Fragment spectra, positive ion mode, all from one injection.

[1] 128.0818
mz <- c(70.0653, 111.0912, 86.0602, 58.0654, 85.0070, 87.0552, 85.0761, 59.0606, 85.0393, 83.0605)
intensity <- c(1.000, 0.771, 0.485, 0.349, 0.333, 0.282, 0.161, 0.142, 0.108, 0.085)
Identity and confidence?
Best ion formula, uncertain: C5H10N3O+. This scan alone may not settle the call. The spectrum may be mixed. Retention time: 15.5 min. Collision energy 40.
Assigned peaks: 87.0552: C3H7N2O+ loss of C2H3N | 86.0602: C4H8NO+ loss of CH2N2 | 85.0761: C4H9N2+ loss of HNCO | 85.0393: C3H5N2O+ loss of C2H5N | 83.0605: C4H7N2+ loss of CH3NO | 70.0653: C4H8N+ loss of CH2N2O | 59.0606: C2H7N2+ loss of C3H3NO | 58.0654: C3H8N+ loss of C2H2N2O

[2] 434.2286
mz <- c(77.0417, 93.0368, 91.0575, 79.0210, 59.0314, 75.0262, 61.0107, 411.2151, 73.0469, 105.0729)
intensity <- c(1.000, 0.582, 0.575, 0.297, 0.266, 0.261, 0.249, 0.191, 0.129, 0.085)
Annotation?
Formula candidates: C23H36N3OS2+ 0.12. Retention time: 15.3 min. Collision energy 40.

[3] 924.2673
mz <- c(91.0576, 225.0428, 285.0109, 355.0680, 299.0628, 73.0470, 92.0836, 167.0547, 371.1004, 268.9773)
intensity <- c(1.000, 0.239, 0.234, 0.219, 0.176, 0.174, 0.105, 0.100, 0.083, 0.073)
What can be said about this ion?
Likely siloxane background ion. Retention time: 15.6 min. Collision energy 40.

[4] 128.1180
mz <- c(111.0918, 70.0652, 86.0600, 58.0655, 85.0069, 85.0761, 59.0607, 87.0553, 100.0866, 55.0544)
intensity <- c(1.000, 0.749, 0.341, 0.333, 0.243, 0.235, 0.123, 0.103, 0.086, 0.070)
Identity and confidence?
C6H14N3+; most likely C6H13N3 as [M+H]+. No structure assigned. The spectrum may be mixed. Retention time: 15.2 min. Collision energy 40.
Assigned peaks: 111.0918: C6H11N2+ loss of NH3 | 100.0866: C4H10N3+ loss of C2H4 | 85.0761: C4H9N2+ loss of C2H5N | 70.0652: C4H8N+ loss of C2H6N2 | 59.0607: C2H7N2+ loss of C4H7N | 58.0655: C3H8N+ loss of C3H6N2 | 55.0544: C4H7+ loss of C2H7N3
Possible structures for C6H13N3 [M+H]+ (probability): 23% 2-(2-methyl-4,5-dihydroimidazol-1-yl)ethanamine, CC1=NCCN1CCN | 6% (2-methyl-1,4,5,6-tetrahydropyrimidin-6-yl)methanamine, CC1=NCCC(CN)N1 | 4% 2,6-dimethyl-1,4,5,6-tetrahydropyrimidin-4-amine, CC1=NC(N)CC(C)N1 | 67% something else

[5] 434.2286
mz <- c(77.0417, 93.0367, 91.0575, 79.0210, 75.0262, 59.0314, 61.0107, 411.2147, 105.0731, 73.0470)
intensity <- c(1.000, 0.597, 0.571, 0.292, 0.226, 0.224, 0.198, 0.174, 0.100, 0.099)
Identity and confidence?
Formula candidates: C23H36N3OS2+ 0.11. Retention time: 15.2 min. Collision energy 40.

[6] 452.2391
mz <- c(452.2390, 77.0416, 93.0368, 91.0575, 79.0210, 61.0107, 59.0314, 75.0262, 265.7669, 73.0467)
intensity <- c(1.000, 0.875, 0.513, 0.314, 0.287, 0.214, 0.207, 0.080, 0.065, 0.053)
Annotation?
Formula candidates: C23H38N3O2S2+ 0.38. Retention time: 15.4 min. Collision energy 40.

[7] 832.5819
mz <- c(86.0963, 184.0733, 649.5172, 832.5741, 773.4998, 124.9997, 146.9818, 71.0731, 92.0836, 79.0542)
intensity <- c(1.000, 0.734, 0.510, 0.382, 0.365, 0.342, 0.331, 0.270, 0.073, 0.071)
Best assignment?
Best ion formula, uncertain: C46H84NNaO8P+. Likely class: Glycerophospholipids. Retention time: 15.2 min. Collision energy 40.
Assigned peaks: 832.5741: precursor | 146.9818: C2H5NaO4P+ | 86.0963: C5H12N+ | 79.0542: C6H7+

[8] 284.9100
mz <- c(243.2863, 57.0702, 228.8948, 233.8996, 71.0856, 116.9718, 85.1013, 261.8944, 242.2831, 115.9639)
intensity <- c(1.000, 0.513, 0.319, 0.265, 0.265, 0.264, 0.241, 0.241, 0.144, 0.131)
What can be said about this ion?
Likely inorganic or metal-containing ion. Retention time: 15.2 min. Collision energy 40.

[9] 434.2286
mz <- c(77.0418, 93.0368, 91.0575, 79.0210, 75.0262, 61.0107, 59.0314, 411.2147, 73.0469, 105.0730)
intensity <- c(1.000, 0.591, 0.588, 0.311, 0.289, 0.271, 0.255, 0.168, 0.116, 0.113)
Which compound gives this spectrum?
Formula candidates: C23H36N3OS2+ 0.12. Retention time: 15.5 min. Collision energy 40.

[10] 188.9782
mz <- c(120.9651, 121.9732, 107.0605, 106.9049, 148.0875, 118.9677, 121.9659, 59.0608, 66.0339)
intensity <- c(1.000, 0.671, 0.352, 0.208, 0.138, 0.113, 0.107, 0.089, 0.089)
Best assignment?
Likely inorganic or metal-containing ion. Retention time: 15.3 min. Collision energy 40.

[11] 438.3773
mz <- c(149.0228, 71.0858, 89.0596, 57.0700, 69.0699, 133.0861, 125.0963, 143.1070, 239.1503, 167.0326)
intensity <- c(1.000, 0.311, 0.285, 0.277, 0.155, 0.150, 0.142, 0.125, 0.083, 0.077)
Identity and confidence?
C23H52NO6+; most likely C23H48O6 as [M+NH4]+. No structure assigned. Likely class: Organooxygen compounds. The spectrum may be mixed. Retention time: 15.2 min. Collision energy 40.
Assigned peaks: 143.1070: C8H15O2+ | 125.0963: C8H13O+ | 71.0858: C5H11+ | 69.0699: C5H9+ | 57.0700: C4H9+
Possible structures for C23H48O6 [M+NH4]+ (probability): 18% 2-[2-[2-[2-(2-tridecoxyethoxy)ethoxy]ethoxy]ethoxy]ethanol, CCCCCCCCCCCCCOCCOCCOCCOCCOCCO | 4% CC(C)CCCCCCCCCCOCCOCCOCCOCCOCCO | 78% something else

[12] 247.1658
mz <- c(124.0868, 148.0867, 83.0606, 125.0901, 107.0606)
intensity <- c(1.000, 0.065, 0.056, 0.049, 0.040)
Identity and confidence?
Best ion formula, uncertain: C12H19N6+. Retention time: 15.5 min. Collision energy 40.
Assigned peaks: 148.0867: C8H10N3+ loss of C4H9N3 | 124.0868: C6H10N3+ loss of C6H9N3 | 83.0606: C4H7N2+ loss of C8H12N4

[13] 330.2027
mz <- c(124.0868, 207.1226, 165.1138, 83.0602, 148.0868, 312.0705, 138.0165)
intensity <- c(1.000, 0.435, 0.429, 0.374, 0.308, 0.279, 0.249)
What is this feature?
Unassigned. Retention time: 15.5 min. Collision energy 40.

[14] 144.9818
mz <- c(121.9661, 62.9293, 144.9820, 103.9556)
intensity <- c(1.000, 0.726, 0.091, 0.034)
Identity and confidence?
Likely inorganic or metal-containing ion. Retention time: 15.5 min. Collision energy 40.

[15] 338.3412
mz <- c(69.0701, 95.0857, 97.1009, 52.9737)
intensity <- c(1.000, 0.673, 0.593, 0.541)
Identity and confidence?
Best ion formula, uncertain: C22H44NO+. Retention time: 15.5 min. Collision energy 40.
Assigned peaks: 97.1009: C7H13+ | 95.0857: C7H11+ | 69.0701: C5H9+

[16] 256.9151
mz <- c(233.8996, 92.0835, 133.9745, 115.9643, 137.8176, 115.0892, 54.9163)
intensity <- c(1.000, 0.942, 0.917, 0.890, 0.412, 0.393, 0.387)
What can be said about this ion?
Likely inorganic or metal-containing ion. Retention time: 15.3 min. Collision energy 40.

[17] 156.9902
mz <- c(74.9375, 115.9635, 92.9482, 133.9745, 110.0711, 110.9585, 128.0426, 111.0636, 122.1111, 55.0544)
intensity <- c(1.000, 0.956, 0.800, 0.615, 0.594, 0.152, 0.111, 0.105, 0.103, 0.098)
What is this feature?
Likely inorganic or metal-containing ion. Retention time: 15.3 min. Collision energy 40.

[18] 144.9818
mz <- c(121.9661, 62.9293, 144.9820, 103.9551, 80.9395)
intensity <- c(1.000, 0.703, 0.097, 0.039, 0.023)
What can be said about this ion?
Likely inorganic or metal-containing ion. Retention time: 15.2 min. Collision energy 40.

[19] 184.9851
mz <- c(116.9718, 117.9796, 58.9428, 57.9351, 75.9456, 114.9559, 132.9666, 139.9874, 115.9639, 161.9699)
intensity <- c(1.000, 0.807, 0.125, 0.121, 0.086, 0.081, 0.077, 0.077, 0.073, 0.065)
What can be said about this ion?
Likely inorganic or metal-containing ion. Retention time: 15.5 min. Collision energy 40.

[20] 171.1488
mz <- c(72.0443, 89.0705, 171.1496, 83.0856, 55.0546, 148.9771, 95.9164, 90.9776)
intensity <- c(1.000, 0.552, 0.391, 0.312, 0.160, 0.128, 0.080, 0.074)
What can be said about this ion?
C9H19N2O+; most likely C9H18N2O as [M+H]+. No structure assigned. Retention time: 15.5 min. Collision energy 40.
Assigned peaks: 171.1496: precursor | 89.0705: C3H9N2O+ loss of C6H10 | 83.0856: C6H11+ loss of C3H8N2O | 72.0443: C3H6NO+ loss of C6H13N | 55.0546: C4H7+ loss of C5H12N2O
Possible structures for C9H18N2O [M+H]+ (probability): 28% 3-Cyclohexyl-1,1-dimethylurea, CN(C)C(=O)NC1CCCCC1 | 72% something else

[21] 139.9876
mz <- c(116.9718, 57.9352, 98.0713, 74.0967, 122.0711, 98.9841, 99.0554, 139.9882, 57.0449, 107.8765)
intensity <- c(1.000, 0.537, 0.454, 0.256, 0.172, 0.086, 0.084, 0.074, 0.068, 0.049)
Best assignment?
Likely inorganic or metal-containing ion. This scan alone may not settle the call. Retention time: 15.4 min. Collision energy 40.

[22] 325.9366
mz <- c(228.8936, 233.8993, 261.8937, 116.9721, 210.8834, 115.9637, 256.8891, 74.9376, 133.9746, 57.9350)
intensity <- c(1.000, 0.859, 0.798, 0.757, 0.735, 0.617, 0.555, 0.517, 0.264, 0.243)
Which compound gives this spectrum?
Likely inorganic or metal-containing ion. Retention time: 15.4 min. Collision energy 40.

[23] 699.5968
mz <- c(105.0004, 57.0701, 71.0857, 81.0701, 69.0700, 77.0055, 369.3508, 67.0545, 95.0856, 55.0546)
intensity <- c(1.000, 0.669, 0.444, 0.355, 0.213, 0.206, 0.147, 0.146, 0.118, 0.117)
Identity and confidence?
C42H83O5S+; most likely C42H82O5S as [M+H]+. No structure assigned. This scan alone may not settle the call. Retention time: 15.4 min. Collision energy 40.
Assigned peaks: 369.3508: C27H45+ | 105.0004: C3H5O2S+ | 95.0856: C7H11+ | 81.0701: C6H9+ | 77.0055: C2H5OS+ | 71.0857: C5H11+ | 69.0700: C5H9+ | 67.0545: C5H7+ | 57.0701: C4H9+ | 55.0546: C4H7+
Possible structures for C42H82O5S [M+H]+ (probability): 27% octadecyl 3-(3-octadecoxy-3-oxopropyl)sulfinylpropanoate, CCCCCCCCCCCCCCCCCCOC(=O)CCS(=O)CCC(=O)OCCCCCCCCCCCCCCCCCC | 73% something else

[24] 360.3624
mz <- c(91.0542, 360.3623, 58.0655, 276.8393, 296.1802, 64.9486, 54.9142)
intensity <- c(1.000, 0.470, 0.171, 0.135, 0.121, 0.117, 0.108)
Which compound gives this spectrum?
Best ion formula, uncertain: C25H46N+. Likely class: Benzene and substituted derivatives. Retention time: 15.5 min. Collision energy 40.
Assigned peaks: 360.3623: precursor | 91.0542: C7H7+ | 58.0655: C3H8N+

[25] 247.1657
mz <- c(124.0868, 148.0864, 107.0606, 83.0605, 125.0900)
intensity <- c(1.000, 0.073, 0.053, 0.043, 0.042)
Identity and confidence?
Best ion formula, uncertain: C12H19N6+. Retention time: 15.1 min. Collision energy 40.
Assigned peaks: 148.0864: C8H10N3+ loss of C4H9N3 | 124.0868: C6H10N3+ loss of C6H9N3 | 107.0606: C6H7N2+ loss of C6H12N4 | 83.0605: C4H7N2+ loss of C8H12N4

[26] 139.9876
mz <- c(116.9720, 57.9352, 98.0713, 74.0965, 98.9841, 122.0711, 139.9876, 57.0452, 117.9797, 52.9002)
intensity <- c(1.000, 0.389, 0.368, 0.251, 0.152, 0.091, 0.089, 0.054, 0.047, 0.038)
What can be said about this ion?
Reads as nickel adduct ion (NiC4H6N2+). Retention time: 15.2 min. Collision energy 40.

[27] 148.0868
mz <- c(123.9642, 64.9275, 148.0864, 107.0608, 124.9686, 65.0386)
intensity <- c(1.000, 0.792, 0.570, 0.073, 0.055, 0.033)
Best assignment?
Best ion formula, uncertain: C8H10N3+. This scan alone may not settle the call. Much of the strong signal is not assigned to this ion. Retention time: 15.5 min. Collision energy 40.

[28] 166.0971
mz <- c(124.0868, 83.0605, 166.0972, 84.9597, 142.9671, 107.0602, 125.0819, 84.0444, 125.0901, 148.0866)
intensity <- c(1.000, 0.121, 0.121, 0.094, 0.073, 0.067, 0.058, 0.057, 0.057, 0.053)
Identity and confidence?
C8H12N3O+; most likely C8H11N3O as [M+H]+. No structure assigned. Retention time: 15.3 min. Collision energy 40.
Assigned peaks: 166.0972: precursor | 148.0866: C8H10N3+ loss of H2O | 124.0868: C6H10N3+ loss of C2H2O | 107.0602: C6H7N2+ loss of C2H5NO | 84.0444: C4H6NO+ loss of C4H6N2 | 83.0605: C4H7N2+ loss of C4H5NO

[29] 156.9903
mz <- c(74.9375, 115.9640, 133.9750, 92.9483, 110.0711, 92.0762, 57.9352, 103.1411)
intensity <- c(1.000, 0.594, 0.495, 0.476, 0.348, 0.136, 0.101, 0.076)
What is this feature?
Likely inorganic or metal-containing ion. Retention time: 15.5 min. Collision energy 40.

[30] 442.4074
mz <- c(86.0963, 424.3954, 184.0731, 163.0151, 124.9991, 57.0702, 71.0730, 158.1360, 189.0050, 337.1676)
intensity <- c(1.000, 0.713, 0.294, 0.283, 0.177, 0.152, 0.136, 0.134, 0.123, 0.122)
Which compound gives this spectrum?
Not annotated. Retention time: 15.2 min. Collision energy 40.

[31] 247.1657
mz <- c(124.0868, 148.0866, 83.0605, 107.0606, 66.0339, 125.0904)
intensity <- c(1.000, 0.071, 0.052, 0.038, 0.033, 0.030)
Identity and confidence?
Best ion formula, uncertain: C12H19N6+. Retention time: 15.3 min. Collision energy 40.
Assigned peaks: 148.0866: C8H10N3+ loss of C4H9N3 | 124.0868: C6H10N3+ loss of C6H9N3 | 83.0605: C4H7N2+ loss of C8H12N4

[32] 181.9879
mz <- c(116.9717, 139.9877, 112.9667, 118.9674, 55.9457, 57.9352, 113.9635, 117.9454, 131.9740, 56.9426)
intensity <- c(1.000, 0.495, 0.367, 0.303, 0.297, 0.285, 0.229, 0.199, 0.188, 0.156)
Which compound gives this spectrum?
Likely inorganic or metal-containing ion. Retention time: 15.5 min. Collision energy 40.

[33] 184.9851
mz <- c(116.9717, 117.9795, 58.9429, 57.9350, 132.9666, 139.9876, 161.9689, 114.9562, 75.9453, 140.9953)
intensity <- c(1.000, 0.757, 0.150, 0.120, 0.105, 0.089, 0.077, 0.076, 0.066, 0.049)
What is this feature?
Likely inorganic or metal-containing ion. Retention time: 15.4 min. Collision energy 40.

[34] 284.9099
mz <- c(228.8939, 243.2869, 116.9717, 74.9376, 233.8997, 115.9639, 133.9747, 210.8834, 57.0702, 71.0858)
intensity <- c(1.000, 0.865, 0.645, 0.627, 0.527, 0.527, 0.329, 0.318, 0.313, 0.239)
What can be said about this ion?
Likely inorganic or metal-containing ion. Retention time: 15.4 min. Collision energy 40.

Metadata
Organism: Canis lupus familiaris
Acquired on: Thermo Q Exactive Orbitrap
This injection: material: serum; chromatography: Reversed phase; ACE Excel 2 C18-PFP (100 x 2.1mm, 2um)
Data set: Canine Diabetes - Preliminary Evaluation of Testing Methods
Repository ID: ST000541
